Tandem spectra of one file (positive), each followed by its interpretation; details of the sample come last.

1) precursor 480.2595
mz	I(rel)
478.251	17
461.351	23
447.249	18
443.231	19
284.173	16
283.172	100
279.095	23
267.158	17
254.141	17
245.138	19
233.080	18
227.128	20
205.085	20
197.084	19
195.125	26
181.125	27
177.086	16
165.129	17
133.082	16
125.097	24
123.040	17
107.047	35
Tentative composition C25H38NO8+. Elutes at 230 s.

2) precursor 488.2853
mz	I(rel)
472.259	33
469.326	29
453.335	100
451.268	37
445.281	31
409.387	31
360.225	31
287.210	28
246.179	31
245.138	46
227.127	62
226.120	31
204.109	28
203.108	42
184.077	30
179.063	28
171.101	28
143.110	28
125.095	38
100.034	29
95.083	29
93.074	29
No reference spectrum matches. Formula: undetermined. Low-mass fragments fit 171.101 C9H15O3+. Elutes at 288 s.

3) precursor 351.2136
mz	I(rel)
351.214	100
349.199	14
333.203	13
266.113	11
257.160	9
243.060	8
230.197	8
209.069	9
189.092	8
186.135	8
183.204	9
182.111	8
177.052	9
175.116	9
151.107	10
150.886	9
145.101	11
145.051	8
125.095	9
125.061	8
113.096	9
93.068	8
Tentative composition C18H32NaO5+. Another ion of the same compound would help confirm this. Elutes at 273 s.

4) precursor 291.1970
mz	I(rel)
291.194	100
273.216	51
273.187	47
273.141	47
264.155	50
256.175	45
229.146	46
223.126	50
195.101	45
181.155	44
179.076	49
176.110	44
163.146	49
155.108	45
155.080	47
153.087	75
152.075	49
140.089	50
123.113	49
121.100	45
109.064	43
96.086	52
Tentative composition C18H27O3+. A better scan would help confirm this. Some main peaks are unassigned, so the spectrum may be mixed. Elutes at 326 s.

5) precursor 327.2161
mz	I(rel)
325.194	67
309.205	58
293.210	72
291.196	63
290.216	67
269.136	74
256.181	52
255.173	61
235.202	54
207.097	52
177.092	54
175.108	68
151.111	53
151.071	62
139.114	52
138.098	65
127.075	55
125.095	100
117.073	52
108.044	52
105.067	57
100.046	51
Tentative composition C18H31O5+. Some main peaks are unassigned, so the spectrum may be mixed. Elutes at 294 s.

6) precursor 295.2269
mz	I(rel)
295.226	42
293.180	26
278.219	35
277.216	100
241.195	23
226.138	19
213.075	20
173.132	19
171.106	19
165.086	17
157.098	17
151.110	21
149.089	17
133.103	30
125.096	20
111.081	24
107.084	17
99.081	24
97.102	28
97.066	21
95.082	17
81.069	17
Composition C18H31O3+; not identified further. Some main peaks are unassigned, so the spectrum may be mixed. Elutes at 257 s.

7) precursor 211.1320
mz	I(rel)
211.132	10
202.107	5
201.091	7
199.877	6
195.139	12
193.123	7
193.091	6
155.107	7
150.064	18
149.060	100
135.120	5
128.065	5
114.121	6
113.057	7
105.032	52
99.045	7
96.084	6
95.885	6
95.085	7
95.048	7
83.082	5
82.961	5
C12H19O3+; most likely C12H18O3 as [M+H]+. No structure assigned. A better scan would help confirm this. Confidence 0.92. Elutes at 270 s.
Fragment ions: m/z 211.132 precursor; m/z 149.060 C9H9O2+; m/z 105.032 C7H5O+; m/z 95.085 C7H11+; m/z 95.048 C6H7O+

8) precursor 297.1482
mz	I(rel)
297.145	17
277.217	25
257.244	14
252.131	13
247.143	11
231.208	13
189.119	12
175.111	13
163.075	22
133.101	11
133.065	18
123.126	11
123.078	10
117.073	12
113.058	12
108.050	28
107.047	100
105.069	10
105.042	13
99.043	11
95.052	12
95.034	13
Tentative composition C19H21O3+. Some main peaks are unassigned, so the spectrum may be mixed. Elutes at 271 s.

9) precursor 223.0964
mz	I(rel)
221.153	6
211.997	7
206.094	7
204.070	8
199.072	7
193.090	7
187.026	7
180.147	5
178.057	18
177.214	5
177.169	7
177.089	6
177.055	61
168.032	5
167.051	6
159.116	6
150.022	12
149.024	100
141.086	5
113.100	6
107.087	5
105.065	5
[M+H]+ of C12H14O4; best candidate, uncertain: Diethyl phthalate, CCOC(=O)c1ccccc1C(=O)OCC. Likely class: Benzene and substituted derivatives. Confidence 0.62. Elutes at 283 s.
Candidates for C12H14O4 [M+H]+, with the chance of each: Diethyl phthalate, CCOC(=O)c1ccccc1C(=O)OCC (62%); not listed (38%)
Fragment ions: m/z 177.089 C11H13O2+; m/z 149.024 C8H5O3+

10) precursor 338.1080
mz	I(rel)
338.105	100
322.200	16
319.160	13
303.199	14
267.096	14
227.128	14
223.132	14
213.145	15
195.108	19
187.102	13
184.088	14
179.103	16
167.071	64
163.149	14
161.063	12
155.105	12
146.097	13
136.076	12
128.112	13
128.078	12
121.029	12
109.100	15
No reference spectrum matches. Formula: undetermined. Low-mass fragments fit 136.076 C8H10NO+, 109.100 C8H13+. Often a marker: 136.076 (tyrosine immonium); isomers are possible. Elutes at 238 s.

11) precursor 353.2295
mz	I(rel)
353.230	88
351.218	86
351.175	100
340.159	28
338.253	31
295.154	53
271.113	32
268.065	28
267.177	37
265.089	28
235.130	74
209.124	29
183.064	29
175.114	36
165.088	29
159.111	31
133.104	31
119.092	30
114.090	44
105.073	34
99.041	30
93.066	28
Tentative composition C18H34NaO5+. Another ion of the same compound would help confirm this. Elutes at 261 s.

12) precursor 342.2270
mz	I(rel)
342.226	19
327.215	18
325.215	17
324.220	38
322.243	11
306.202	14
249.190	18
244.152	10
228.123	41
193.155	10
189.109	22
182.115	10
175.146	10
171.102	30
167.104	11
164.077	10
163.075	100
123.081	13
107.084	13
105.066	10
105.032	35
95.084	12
Tentative composition C18H32NO5+. Confidence 0.81. Elutes at 270 s.
Fragment ions: m/z 342.226 precursor; m/z 244.152 C12H22NO4+; m/z 228.123 C11H18NO4+; m/z 171.102 C9H15O3+; m/z 163.075 C10H11O2+; m/z 105.032 C7H5O+

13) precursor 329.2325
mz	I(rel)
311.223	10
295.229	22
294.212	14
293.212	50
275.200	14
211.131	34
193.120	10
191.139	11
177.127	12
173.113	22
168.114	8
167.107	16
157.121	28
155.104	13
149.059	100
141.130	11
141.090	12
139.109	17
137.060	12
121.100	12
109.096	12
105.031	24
Composition C18H33O5+; not identified further. Elutes at 272 s.

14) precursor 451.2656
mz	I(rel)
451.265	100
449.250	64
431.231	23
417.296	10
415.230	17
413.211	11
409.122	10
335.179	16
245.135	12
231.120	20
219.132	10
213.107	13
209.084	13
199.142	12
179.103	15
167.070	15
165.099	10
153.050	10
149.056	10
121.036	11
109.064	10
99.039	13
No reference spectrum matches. Formula: undetermined. Low-mass fragments fit 167.070 C9H11O3+. Elutes at 238 s.

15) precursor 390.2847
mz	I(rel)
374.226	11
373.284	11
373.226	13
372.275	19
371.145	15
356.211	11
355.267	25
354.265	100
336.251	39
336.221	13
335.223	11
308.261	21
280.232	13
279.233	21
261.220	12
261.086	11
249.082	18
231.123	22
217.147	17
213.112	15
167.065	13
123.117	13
Composition C20H40NO6+; not identified further. A better scan would help confirm this. Elutes at 237 s.

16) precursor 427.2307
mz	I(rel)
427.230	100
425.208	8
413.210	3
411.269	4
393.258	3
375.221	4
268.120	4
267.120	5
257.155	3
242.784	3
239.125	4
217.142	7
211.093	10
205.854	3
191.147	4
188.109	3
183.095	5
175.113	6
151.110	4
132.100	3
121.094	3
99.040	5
Composition C20H36NaO8+; not identified further. Another ion of the same compound would help confirm this. Elutes at 253 s.

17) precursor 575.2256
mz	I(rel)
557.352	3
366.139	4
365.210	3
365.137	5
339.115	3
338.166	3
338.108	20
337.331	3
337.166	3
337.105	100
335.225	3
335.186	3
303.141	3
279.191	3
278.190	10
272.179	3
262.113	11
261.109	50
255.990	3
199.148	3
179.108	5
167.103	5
Tentative composition C31H36NaO9+. Confidence 0.60. Elutes at 247 s.
Fragment ions: m/z 261.109 C13H18NaO4+; m/z 167.103 C8H16NaO2+

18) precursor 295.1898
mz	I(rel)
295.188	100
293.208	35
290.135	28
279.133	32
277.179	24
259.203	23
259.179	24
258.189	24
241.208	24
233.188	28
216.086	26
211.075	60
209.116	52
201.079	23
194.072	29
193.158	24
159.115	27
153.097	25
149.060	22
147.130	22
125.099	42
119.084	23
Composition C17H27O4+; not identified further. A better scan would help confirm this. Some main peaks are unassigned, so the spectrum may be mixed. Elutes at 235 s.

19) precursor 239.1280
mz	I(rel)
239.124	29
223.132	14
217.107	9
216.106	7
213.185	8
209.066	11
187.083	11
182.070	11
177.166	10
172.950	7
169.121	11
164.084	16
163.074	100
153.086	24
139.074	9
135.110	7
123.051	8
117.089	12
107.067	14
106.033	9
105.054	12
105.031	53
Tentative composition C13H19O4+. Elutes at 319 s.

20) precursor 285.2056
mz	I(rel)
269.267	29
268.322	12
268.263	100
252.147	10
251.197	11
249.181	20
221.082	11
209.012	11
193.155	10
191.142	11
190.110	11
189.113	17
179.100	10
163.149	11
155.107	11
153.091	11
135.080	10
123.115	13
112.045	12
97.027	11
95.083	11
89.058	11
Tentative composition C16H29O4+. Some main peaks are unassigned, so the spectrum may be mixed. Elutes at 316 s.

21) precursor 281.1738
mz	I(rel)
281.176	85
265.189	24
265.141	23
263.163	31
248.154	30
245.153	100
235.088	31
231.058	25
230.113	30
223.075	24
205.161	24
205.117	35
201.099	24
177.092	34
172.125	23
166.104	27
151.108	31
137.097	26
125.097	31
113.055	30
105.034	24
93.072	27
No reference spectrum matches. Formula: undetermined. Neutral losses: H2O to 263.163. Elutes at 234 s.

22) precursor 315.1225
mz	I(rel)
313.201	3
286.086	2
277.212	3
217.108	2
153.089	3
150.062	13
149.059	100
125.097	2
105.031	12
Likely Diethylene glycol dibenzoate, O=C(OCCOCCOC(=O)c1ccccc1)c1ccccc1 (C18H18O5, [M+H]+). A better scan would help confirm this. Confidence 0.82. Elutes at 265 s.
Candidates for C18H18O5 [M+H]+, with the chance of each: Diethylene glycol dibenzoate, O=C(OCCOCCOC(=O)c1ccccc1)c1ccccc1 (82%); not listed (18%)
Fragment ions: m/z 149.059 C9H9O2+ (piece *CCOC(=O)c1ccccc1)

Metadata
Sample origin: Homo sapiens
Acquired on: maXis
Preparation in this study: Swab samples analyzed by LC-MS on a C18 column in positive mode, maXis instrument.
Method: C18 column, positive mode, maXis
Material: skin swab, ear
Dataset: Surferbiome London
